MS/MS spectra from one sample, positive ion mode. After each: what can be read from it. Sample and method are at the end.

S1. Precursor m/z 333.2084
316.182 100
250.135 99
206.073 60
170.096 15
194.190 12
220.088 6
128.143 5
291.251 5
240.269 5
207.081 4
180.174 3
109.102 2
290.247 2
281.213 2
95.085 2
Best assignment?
Formula candidates: C20H30ClN2+ 0.26. Precursor loses NH3 to 316.182. Low-mass fragments fit 170.096 C12H12N+, 128.143 C8H18N+. tR 19.2 min.

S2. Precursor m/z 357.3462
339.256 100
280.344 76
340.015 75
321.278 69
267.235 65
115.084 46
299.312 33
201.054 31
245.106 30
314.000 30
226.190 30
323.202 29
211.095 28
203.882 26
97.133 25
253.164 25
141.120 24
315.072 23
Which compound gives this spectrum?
Ion formula probably C21H45N2O2+. A better scan would help confirm this. Much of the strong signal is not assigned to this ion. tR 19.3 min.

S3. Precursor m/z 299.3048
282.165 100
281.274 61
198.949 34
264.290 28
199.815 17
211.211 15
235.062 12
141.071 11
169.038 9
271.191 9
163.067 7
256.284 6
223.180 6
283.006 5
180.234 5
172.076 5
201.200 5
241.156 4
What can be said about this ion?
Ion formula probably C18H39N2O+. A better scan would help confirm this. Much of the strong signal is not assigned to this ion. tR 19.3 min.

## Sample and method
Organism or sample type: Mus musculus
MS platform: LTQ Orbitrap Velos
Sample metadata: treatment: mock (PBS); strain: C57BL/6J; method: LC-MS/MS lipidomics, positive mode, C18 150 mm; material: brain cortex; time: 4 days; extract: MPLEx chloroform/methanol, lipid phase
Study: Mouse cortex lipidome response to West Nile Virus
